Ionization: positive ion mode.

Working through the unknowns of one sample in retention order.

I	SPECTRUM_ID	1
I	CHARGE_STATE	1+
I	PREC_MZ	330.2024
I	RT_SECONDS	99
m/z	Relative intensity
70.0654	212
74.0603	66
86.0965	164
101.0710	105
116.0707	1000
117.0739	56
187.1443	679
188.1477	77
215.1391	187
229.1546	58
Likely formula C15H27N3O5 ([M+H]+, ion C15H28N3O5+). Likely class: Carboxylic acids and derivatives. Confidence 0.98.
Annotated peaks: m/z 229.1546 C11H21N2O3+; m/z 215.1391 C10H19N2O3+; m/z 187.1443 C9H19N2O2+; m/z 116.0707 C5H10NO2+; m/z 101.0710 C4H9N2O+; m/z 86.0965 C5H12N+; m/z 74.0603 C3H8NO+; m/z 70.0654 C4H8N+
Candidates for C15H27N3O5 [M+H]+, with the chance of each: 17% Thr-Ile-Pro, CCC(C)C(NC(=O)C(N)C(C)O)C(=O)N1CCCC1C(=O)O; 9% Thr-Leu-Pro, CC(C)CC(NC(=O)C(N)C(C)O)C(=O)N1CCCC1C(=O)O; 74% none of these

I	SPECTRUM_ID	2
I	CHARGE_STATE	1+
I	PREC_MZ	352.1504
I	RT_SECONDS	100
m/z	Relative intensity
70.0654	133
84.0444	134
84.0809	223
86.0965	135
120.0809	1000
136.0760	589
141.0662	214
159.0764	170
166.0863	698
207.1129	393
[M+H]+ of C16H21N3O6; probably Glu-Gly-Phe, NC(CCC(=O)O)C(=O)NCC(=O)NC(Cc1ccccc1)C(=O)O or a near isomer. Likely class: Polypeptides. Confidence 0.73.
Annotated peaks: m/z 207.1129 C11H15N2O2+; m/z 166.0863 C9H12NO2+; m/z 159.0764 C6H11N2O3+; m/z 141.0662 C6H9N2O2+; m/z 136.0760 C8H10NO+; m/z 120.0809 C8H10N+; m/z 86.0965 C5H12N+; m/z 84.0809 C5H10N+; m/z 84.0444 C4H6NO+; m/z 70.0654 C4H8N+
Candidates for C16H21N3O6 [M+H]+, with the chance of each: 73% Glu-Gly-Phe, NC(CCC(=O)O)C(=O)NCC(=O)NC(Cc1ccccc1)C(=O)O; 27% none of these

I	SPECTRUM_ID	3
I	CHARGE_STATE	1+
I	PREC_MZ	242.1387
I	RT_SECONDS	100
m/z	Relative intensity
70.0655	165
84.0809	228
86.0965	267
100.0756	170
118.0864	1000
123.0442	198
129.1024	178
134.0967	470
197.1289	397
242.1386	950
Best ion formula, uncertain: C12H20NO4+. Confidence 0.87.
Annotated peaks: m/z 242.1386 precursor; m/z 134.0967 C9H12N+; m/z 123.0442 C7H7O2+; m/z 118.0864 C5H12NO2+; m/z 100.0756 C5H10NO+; m/z 86.0965 C5H12N+; m/z 84.0809 C5H10N+; m/z 70.0655 C4H8N+
Candidates for C12H19NO4 [M+H]+, with the chance of each: 15% 3-[2-(2-methoxyphenoxy)ethylamino]propane-1,2-diol, COc1ccccc1OCCNCC(O)CO; 4% Cc1ccc(C(=O)CCN(CCO)CCO)o1; 81% none of these
